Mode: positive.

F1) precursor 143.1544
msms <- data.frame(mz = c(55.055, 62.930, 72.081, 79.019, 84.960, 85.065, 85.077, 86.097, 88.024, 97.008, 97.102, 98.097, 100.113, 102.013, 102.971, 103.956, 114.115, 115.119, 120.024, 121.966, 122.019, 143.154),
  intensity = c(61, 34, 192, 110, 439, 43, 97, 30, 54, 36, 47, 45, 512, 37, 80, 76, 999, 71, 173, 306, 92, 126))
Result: Ion C8H19N2+, likely [M+H]+ of C8H18N2; structure open. Confidence 0.73. Elutes at 2.7 min.
Annotated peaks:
- 143.154 = C8H19N2+ precursor
- 100.113 = C6H14N+ (C2H5N lost)
- 98.097 = C6H12N+ (C2H7N lost)
- 97.102 = C7H13+ (CH6N2 lost)
- 85.077 = C4H9N2+ (C4H10 lost)
- 72.081 = C4H10N+ (C4H9N lost)
- 55.055 = C4H7+ (C4H12N2 lost)

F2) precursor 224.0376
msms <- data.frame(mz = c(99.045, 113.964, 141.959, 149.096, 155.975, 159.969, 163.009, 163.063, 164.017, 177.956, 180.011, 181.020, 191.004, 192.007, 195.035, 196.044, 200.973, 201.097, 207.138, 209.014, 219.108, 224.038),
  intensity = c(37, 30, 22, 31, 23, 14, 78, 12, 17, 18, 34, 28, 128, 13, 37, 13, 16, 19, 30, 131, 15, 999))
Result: Ion C10H10NO3S+, likely [M+H]+ of C10H9NO3S; structure open. Confidence 0.85. Elutes at 2.7 min.
Annotated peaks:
- 224.038 = C10H10NO3S+ precursor
- 209.014 = C9H7NO3S+•
- 196.044 = C9H10NO2S+ (CO lost)
- 195.035 = C9H9NO2S+•
- 191.004 = C9H5NO2S+•
- 181.020 = C8H7NO2S+•
- 180.011 = C8H6NO2S+ (C2H4O lost)
- 164.017 = C8H6NOS+ (C2H4O2 lost)
- 163.009 = C8H5NOS+•
- 113.964 = C3NO2S+
- 99.045 = C5H7O2+

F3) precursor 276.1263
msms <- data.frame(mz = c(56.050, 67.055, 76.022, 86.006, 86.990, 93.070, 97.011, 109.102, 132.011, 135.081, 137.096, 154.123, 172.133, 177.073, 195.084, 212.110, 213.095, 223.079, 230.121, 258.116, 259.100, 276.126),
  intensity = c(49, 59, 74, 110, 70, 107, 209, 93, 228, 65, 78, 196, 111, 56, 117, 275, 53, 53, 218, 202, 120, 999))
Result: Tentatively 2-(7-carboxyheptyl)-1,3-thiazolidine-4-carboxylic acid, O=C(O)CCCCCCCC1NC(C(=O)O)CS1 (C12H21NO4S, [M+H]+). Likely class: Carboxylic acids and derivatives. Confidence 0.68. Elutes at 2.7 min.
Structure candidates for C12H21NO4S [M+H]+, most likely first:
- 2-(7-carboxyheptyl)-1,3-thiazolidine-4-carboxylic acid, O=C(O)CCCCCCCC1NC(C(=O)O)CS1 68%
- not listed 32%
Annotated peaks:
- 276.126 = C12H22NO4S+ precursor
- 259.100 = C12H19O4S+ (NH3 lost)
- 258.116 = C12H20NO3S+ (H2O lost)
- 230.121 = C11H20NO2S+ (CH2O2 lost)
- 223.079 = C12H15O2S+ (2 H2O + NH3 lost)
- 213.095 = C11H17O2S+ (CH5NO2 lost)
- 212.110 = C11H18NOS+ (CH2O2 + H2O lost)
- 195.084 = C11H15OS+ (CH7NO3 lost)
- 177.073 = C11H13S+ (CH9NO4 lost)
- 172.133 = C9H18NO2+
- 154.123 = C9H16NO+
- 137.096 = C9H13O+
- 135.081 = C9H11O+
- 132.011 = C4H6NO2S+
- 109.102 = C8H13+
- 97.011 = C5H5S+
- 93.070 = C7H9+
- 86.990 = C3H3OS+
- 86.006 = C3H4NS+
- 76.022 = C2H6NS+
- 67.055 = C5H7+
- 56.050 = C3H6N+

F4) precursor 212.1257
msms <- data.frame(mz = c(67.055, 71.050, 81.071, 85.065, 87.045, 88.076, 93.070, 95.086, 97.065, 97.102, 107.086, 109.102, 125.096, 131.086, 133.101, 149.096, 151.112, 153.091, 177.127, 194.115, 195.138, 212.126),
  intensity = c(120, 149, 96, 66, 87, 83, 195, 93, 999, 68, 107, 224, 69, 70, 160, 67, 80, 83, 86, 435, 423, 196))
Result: Neutral losses: H2O to 194.115. Small ions: 97.102 C7H13+, 88.076 C4H10NO+, 87.045 C4H7O2+, 85.065 C5H9O+. Formula: undetermined. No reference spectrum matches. Elutes at 2.7 min.

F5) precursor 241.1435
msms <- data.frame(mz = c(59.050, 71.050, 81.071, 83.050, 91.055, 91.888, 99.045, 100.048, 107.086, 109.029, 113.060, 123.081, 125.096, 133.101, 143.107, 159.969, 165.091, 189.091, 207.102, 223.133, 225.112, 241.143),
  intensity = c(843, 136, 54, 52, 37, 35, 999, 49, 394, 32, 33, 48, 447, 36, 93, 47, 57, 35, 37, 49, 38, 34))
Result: Ion C13H21O4+, likely [M+H]+ of C13H20O4; structure open. Confidence 0.85. Elutes at 2.7 min.
Structure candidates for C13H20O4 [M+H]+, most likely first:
- 6,6-dimethylundecane-2,5,7,10-tetrone, CC(=O)CCC(=O)C(C)(C)C(=O)CCC(C)=O (in silico) 13%
- tridecane-2,5,9,12-tetrone, CC(=O)CCC(=O)CCCC(=O)CCC(C)=O 8%
- CC12CCC3(OO1)C(C)(C)CCC(=O)C3(C)O2 3%
- not listed 76%
Annotated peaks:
- 241.143 = C13H21O4+ precursor
- 223.133 = C13H19O3+ (H2O lost)
- 165.091 = C10H13O2+ (C3H8O2 lost)
- 143.107 = C8H15O2+ (C5H6O2 lost)
- 125.096 = C8H13O+
- 123.081 = C8H11O+
- 107.086 = C8H11+
- 99.045 = C5H7O2+
- 83.050 = C5H7O+
- 81.071 = C6H9+
- 71.050 = C4H7O+
- 59.050 = C3H7O+

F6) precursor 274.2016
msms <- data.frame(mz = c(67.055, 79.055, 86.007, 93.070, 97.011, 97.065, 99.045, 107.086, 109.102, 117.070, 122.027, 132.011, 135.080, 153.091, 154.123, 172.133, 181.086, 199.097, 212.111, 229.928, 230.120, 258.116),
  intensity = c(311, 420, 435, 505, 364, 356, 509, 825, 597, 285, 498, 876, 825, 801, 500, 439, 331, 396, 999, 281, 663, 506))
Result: Best ion formula, uncertain: C14H28NO4+. Confidence 0.78. Elutes at 2.8 min.
Annotated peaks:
- 172.133 = C9H18NO2+
- 154.123 = C9H16NO+
- 135.080 = C9H11O+
- 117.070 = C9H9+
- 109.102 = C8H13+
- 107.086 = C8H11+
- 99.045 = C5H7O2+
- 97.065 = C6H9O+
- 93.070 = C7H9+
- 79.055 = C6H7+
- 67.055 = C5H7+

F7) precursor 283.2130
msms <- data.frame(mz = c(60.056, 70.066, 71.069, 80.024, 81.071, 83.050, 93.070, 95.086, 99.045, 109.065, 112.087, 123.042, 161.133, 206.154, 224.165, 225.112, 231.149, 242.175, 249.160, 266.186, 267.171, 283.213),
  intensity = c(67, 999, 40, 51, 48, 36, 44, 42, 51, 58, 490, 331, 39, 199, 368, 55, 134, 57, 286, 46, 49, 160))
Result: Small ions: 112.087 C5H10N3+. Formula: undetermined. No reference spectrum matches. Elutes at 2.8 min.

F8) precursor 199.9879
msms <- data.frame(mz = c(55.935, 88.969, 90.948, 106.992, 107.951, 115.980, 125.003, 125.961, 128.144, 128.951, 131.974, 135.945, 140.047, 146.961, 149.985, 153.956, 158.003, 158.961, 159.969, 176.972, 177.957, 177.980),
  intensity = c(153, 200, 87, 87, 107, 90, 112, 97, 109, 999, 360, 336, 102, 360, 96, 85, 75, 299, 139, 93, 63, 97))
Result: Likely inorganic or metal-containing ion. Confidence 0.80. Elutes at 2.8 min.

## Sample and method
Organism or sample type: Homo sapiens
Instrument: Q Exactive
Study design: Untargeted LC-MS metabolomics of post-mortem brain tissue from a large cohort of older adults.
Material: brain tissue
Dataset: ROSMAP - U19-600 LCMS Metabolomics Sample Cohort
Tags: brain
